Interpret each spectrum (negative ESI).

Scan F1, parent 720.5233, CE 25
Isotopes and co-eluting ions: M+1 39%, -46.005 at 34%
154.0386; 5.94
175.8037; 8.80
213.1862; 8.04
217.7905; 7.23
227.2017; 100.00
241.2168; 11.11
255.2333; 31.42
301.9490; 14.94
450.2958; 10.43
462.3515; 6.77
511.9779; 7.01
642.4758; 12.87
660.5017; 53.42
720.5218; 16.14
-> Losses from the precursor: C2H4O2 to 660.5017, C6H6 to 642.4758. No formula scored well. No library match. Observed at 538 s.

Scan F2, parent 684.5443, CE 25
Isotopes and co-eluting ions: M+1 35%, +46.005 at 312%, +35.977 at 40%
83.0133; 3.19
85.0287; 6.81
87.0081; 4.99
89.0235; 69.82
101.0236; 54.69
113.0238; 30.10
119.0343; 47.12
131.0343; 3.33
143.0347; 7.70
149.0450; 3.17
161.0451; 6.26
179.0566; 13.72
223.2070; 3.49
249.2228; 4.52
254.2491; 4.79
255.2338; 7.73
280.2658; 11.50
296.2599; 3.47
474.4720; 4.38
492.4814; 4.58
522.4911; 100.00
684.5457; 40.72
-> Ion C39H74NO8-, likely [M-H]- of C39H75NO8; structure open. Observed at 540 s.

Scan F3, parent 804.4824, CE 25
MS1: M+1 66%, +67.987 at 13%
93.0394; 6.68
98.1069; 5.42
112.9848; 6.43
255.2334; 60.16 = C16H31O2-
257.2281; 18.25 = C19H29-
267.2346; 24.66 = C17H31O2-
281.2501; 29.59 = C18H33O2-
301.2180; 100.00 = C20H29O2-
329.2479; 32.30 = C20H34NaO2-
452.2796; 12.24
471.0756; 7.82
471.1618; 6.88
736.4991; 38.99
744.5620; 7.52
-> Ion formula probably C42H72NNaO10P-. This ion alone may not settle the call. Observed at 541 s.

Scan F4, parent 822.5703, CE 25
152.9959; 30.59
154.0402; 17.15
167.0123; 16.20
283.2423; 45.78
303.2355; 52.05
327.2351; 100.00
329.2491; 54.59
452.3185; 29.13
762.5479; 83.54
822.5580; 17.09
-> A weak lead: PC 34:1;O, C42H82NO9P, [M+HCOO]-. The selected precursor is its M+2 isotope peak. Observed at 551 s.

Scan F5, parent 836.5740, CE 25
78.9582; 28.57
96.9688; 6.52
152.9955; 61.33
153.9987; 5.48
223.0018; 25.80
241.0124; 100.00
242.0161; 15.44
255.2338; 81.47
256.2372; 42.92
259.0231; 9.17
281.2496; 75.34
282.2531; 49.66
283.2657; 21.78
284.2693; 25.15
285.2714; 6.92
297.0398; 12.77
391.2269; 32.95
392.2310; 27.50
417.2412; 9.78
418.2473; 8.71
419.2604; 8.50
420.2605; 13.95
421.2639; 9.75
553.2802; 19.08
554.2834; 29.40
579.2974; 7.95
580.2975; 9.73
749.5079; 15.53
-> Ion formula probably C47H81NO9P-. The selected precursor is its M+2 isotope peak. The spectrum may be mixed. Observed at 553 s.

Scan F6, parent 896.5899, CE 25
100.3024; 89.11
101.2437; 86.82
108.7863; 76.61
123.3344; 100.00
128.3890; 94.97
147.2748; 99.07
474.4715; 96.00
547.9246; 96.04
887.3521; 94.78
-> Ion formula probably C46H87ClNO13-. This ion alone may not settle the call. Some main peaks are unassigned, so the spectrum may be mixed. Observed at 558 s.

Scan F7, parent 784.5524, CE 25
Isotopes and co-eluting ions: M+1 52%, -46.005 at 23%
78.9582; 5.91
92.9834; 3.34
108.0266; 3.21
125.9278; 3.63
152.9957; 7.73 = C3H6O5P-
201.7640; 3.55
251.2034; 5.20 = C16H27O2-
253.2174; 18.97 = C16H29O2-
255.2336; 11.49 = C16H31O2-
277.2183; 100.00 = C18H29O2-
279.2327; 7.03
281.2515; 6.10
283.2656; 6.79 = C18H35O2-
305.2491; 5.72 = C20H33O2-
318.0529; 3.57
419.9086; 3.72
464.3143; 7.48
697.4809; 5.42
724.5288; 36.99 = C41H75NO7P-
769.5134; 4.16
-> Ion formula probably C43H79NO9P-. Likely class: Glycerophospholipids. Observed at 559 s.

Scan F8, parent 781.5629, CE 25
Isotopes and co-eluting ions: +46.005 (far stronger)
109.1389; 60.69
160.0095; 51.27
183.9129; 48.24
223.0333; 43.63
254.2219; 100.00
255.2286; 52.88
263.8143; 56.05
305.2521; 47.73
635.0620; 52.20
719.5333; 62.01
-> Ion formula probably C41H82O11P-. Some main peaks are unassigned, so the spectrum may be mixed. Observed at 567 s.

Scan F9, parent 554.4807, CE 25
87.3154; 35.86
245.0225; 36.38
508.4765; 100.00 = C32H62NO3-
-> Ion formula probably C33H64NO5-. A better scan would help confirm this. Observed at 571 s.

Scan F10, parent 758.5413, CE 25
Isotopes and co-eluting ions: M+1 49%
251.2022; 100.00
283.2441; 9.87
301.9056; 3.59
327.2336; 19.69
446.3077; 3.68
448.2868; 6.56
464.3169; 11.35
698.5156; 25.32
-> Formula candidates: C48H72NO6-, score 0.17. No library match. Observed at 574 s.

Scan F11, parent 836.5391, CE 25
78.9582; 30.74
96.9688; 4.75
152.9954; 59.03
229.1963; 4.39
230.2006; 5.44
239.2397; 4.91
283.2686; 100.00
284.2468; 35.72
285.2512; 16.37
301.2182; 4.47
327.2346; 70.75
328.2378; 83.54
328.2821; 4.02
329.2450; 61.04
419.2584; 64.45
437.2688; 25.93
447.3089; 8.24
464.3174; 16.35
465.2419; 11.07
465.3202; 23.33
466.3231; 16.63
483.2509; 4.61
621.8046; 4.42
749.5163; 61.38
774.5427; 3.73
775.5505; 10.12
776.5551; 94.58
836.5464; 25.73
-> Ion formula probably C46H77NO10P-. The selected precursor is its M+2 isotope peak. The spectrum may be mixed. Observed at 577 s.

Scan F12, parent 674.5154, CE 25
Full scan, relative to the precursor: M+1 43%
227.2020; 100.00 = C14H27O2-
255.2336; 3.05
464.3163; 6.78 = C23H47NO6P-
674.5155; 12.82 = precursor
-> Ion C37H73NO7P-, likely [M-H]- of C37H74NO7P; structure open. Likely class: Glycerophospholipids. Observed at 586 s.

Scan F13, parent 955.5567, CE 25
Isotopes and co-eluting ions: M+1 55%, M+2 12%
152.9958; 8.29
223.0021; 5.55
241.0128; 21.12
283.2649; 20.00 = C18H35O2-
297.0400; 4.26
301.9471; 4.02
305.2496; 29.83 = C20H33O2-
419.2565; 9.96 = C19H41NaO6P-
581.3163; 9.41
887.5684; 100.00
-> A weak lead: PI 38:3, C47H85O13P, [M-H+HCOONa]-. This ion alone may not settle the call. Observed at 614 s.

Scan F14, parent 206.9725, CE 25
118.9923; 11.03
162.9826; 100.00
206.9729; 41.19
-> Likely inorganic or metal-containing ion. Observed at 632 s.

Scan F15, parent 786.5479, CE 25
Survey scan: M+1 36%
78.9581; 4.18
140.0123; 4.26 = C2H7NO4P-
152.9958; 4.53 = C3H6O5P-
170.7911; 4.05
174.8225; 3.65
229.1959; 5.54
253.2184; 4.81 = C16H29O2-
274.3070; 3.84
279.2345; 33.54 = C18H31O2-
281.2508; 6.95
283.2433; 41.43 = C21H31-
301.9485; 12.98
327.2342; 100.00 = C22H31O2-
327.2765; 6.14
398.7159; 3.82
458.3058; 11.90 = C24H45NO5P-
476.3171; 27.27
699.4999; 3.91
726.5513; 11.68
786.5448; 29.98 = precursor
-> Ion formula probably C46H77NO7P-. Observed at 639 s.

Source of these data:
Organism or sample type: Homo sapiens
Acquired on: ABI Sciex 6600 TripleTOF
Preparation in this study: Cells washed with PBS, extracted with cold methanol/acetonitrile (1:1), dried, redissolved in acetonitrile/water; HILIC (BEH Amide) with ammonium acetate/hydroxide and acetonitrile gradient; AB Sciex 6600 TripleTOF, positive and negative modes.
Strain: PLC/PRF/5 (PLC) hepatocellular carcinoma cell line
Genotype: wild type
Material: Cultured cells
Sample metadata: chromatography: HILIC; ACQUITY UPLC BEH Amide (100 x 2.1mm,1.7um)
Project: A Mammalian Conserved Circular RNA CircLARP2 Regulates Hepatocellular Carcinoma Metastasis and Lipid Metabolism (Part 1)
